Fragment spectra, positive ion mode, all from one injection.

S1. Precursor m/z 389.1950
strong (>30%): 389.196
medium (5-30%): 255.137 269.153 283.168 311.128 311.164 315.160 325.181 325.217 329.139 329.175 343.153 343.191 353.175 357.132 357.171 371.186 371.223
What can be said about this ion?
Ion C22H29O6+, likely [M+H]+ of C22H28O6; structure open. Eluted at 454 s.

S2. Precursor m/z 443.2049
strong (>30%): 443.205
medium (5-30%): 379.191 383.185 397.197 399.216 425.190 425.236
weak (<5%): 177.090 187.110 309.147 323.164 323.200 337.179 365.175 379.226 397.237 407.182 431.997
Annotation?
Best ion formula, uncertain: C25H31O7+. Eluted at 465 s.

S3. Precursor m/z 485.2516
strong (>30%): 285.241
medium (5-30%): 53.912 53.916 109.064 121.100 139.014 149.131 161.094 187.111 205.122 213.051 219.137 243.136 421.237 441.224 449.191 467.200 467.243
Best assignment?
Ranked ion formulas (unconfirmed): C22H38N4O6P+ 0.10. Low-mass fragments fit 109.064 C7H9O+. Eluted at 519 s.

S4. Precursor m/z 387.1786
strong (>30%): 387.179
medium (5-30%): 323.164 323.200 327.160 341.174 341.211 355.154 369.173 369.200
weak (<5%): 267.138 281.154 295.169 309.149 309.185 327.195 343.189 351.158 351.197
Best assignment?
Best ion formula, uncertain: C22H27O6+. Another ion of the same compound would help confirm this. Eluted at 477 s.

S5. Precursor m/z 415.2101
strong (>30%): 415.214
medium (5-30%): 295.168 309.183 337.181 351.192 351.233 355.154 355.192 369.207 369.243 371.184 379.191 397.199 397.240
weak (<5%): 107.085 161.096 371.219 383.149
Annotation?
Neutral losses: H2O to 397.199, CO2 to 371.219. Low-mass fragments fit 107.085 C8H11+. Eluted at 487 s.

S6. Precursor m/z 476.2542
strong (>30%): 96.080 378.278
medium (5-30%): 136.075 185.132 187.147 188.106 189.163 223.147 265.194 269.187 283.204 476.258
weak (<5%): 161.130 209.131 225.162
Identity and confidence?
Neutral losses: H3PO4 to 378.278. Low-mass fragments fit 136.075 C8H10NO+, 96.080 C6H10N+. Eluted at 508 s.

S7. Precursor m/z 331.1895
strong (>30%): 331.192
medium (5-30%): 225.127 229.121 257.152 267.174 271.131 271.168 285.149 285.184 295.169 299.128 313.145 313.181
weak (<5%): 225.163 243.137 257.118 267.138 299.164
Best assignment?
Neutral losses: CH2O2 to 285.184, C2H4O2 to 271.168, CH2O2 + H2O to 267.174. Eluted at 484 s.

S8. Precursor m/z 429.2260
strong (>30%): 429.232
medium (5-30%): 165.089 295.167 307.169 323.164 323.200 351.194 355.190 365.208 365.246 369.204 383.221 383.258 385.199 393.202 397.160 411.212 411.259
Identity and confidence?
Neutral losses: CH2O2 to 383.221, C2H4O2 to 369.204. Eluted at 525 s.

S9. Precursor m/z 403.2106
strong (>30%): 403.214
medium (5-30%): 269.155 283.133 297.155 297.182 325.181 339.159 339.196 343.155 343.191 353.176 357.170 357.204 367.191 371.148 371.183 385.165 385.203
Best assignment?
Neutral losses: CH4O to 371.183, CH2O2 to 357.204. Eluted at 468 s.

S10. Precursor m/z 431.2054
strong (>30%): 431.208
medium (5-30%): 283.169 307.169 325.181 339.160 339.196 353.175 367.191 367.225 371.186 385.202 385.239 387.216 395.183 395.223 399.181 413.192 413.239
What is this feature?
Neutral losses: 2 H2O to 395.183. Eluted at 461 s.

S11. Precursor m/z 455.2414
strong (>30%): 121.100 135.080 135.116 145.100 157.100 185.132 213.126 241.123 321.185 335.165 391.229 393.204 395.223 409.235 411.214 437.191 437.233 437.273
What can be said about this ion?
Neutral losses: CH2O2 to 409.235. Low-mass fragments fit 157.100 C12H13+, 145.100 C11H13+, 135.116 C10H15+, 135.080 C9H11O+, 121.100 C9H13+. Eluted at 526 s.

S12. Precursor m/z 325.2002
strong (>30%): 209.117 [C12H17O3+] 237.111 [C13H17O4+]
medium (5-30%): 238.115 269.138 [C14H21O5+]
Annotation?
Ion C18H29O5+, likely [M+H]+ of C18H28O5; structure open. Estimated probability 0.82. Eluted at 548 s.

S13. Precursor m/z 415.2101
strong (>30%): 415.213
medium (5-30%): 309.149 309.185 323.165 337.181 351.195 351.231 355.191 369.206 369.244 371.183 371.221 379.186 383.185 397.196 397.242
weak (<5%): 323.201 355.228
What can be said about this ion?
Not annotated. Eluted at 505 s.

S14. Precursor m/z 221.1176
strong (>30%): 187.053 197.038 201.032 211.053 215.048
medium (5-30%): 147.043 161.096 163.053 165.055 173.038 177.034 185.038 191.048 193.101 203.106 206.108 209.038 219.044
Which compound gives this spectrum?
Neutral losses: H2O to 203.106, C4H8 to 165.055, C2H4O2 to 161.096. Eluted at 547 s.

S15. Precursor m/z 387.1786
strong (>30%): 387.177 [precursor]
medium (5-30%): 284.257 323.163 [C21H23O3+] 327.157 [C20H23O4+] 341.173 [C21H25O4+] 341.210 369.173 369.203
weak (<5%): 267.137 [C18H19O2+] 295.167 [C20H23O2+] 299.163 [C19H23O3+] 309.147 [C20H21O3+] 313.178 [C20H25O3+] 323.199 327.194 343.187 351.157 [C22H23O4+] 355.152 [C21H23O5+]
Identity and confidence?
Best ion formula, uncertain: C22H27O6+. May be an in-source fragment. Estimated probability 0.89. Eluted at 463 s.

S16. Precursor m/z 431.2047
strong (>30%): 431.206 [precursor]
medium (5-30%): 307.168 [C21H23O2+] 325.180 353.174 367.190 [C23H27O4+] 367.225 371.186 385.197 385.237 387.216 [C23H31O5+] 395.193 395.224 399.177 [C23H27O6+] 413.197 413.235
weak (<5%): 311.164 [C20H23O3+] 343.189 [C21H27O4+] 353.210 [C23H29O3+]
What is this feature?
The ion is C24H31O7+. This scan alone may not settle the call. Estimated probability 0.91. Eluted at 487 s.

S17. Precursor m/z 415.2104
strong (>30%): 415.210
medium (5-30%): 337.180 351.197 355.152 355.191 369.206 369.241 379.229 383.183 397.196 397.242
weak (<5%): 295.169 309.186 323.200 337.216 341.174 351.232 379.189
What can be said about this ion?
The ion is C24H31O6+. Eluted at 523 s.

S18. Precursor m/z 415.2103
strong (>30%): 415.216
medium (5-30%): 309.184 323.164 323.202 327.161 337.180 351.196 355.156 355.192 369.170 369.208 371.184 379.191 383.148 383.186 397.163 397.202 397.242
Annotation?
No annotation. Eluted at 466 s.

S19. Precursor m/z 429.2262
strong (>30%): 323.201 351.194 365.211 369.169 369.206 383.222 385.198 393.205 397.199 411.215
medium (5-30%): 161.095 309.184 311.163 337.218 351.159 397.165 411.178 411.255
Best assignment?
Neutral losses: H2O to 411.215, CH4O to 397.199, 2 H2O to 393.205. Eluted at 503 s.

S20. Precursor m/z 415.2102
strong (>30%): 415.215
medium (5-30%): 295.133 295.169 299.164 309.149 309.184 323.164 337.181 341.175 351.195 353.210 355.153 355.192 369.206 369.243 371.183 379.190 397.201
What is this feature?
No annotation. Eluted at 475 s.

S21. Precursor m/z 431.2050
strong (>30%): 431.207 [precursor]
medium (5-30%): 325.178 [C21H25O3+] 339.157 [C21H23O4+] 353.173 [C22H25O4+] 353.210 [C23H29O3+] 357.205 [C22H29O4+] 367.225 371.183 [C22H27O5+] 385.197 385.241 395.185 399.181 413.193 413.231
weak (<5%): 325.142 [C20H21O4+] 369.202 387.214 [C23H31O5+] 399.138
Best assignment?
The ion is C24H31O7+. Estimated probability 0.91. Eluted at 464 s.

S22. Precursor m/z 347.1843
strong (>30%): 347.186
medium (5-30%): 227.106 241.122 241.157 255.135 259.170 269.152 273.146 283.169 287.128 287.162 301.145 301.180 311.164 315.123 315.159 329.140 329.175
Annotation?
The ion is C20H27O5+. This scan alone may not settle the call. Eluted at 454 s.

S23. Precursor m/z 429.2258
strong (>30%): 309.185 323.199 [C22H27O2+] 337.178 [C22H25O3+] 351.157 [C22H23O4+] 351.194 [C23H27O3+] 365.209 [C24H29O3+] 369.172 369.206 383.183 [C23H27O5+] 383.221 [C24H31O4+] 393.204 [C25H29O4+] 397.162 411.173 411.218
medium (5-30%): 337.216 341.175 367.190 [C23H27O4+] 385.198
Annotation?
Best ion formula, uncertain: C25H33O6+. Estimated probability 0.84. Eluted at 482 s.

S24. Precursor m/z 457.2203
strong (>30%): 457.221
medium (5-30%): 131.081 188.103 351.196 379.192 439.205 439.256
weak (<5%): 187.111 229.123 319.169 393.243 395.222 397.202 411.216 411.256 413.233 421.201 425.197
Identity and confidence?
Best ion formula, uncertain: C26H33O7+. This scan alone may not settle the call. Eluted at 504 s.

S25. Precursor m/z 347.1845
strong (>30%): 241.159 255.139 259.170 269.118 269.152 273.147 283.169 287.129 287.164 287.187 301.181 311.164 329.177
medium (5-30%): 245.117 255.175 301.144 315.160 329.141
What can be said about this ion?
Ion C20H27O5+, likely [M+H]+ of C20H26O5; structure open. Eluted at 480 s.

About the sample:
Source given for the study: environmental samples
Acquired on: Q Exactive
Setting: California Current Ecosystem, deep water (>500 m)
Material: deep seawater dissolved organic matter
Dataset: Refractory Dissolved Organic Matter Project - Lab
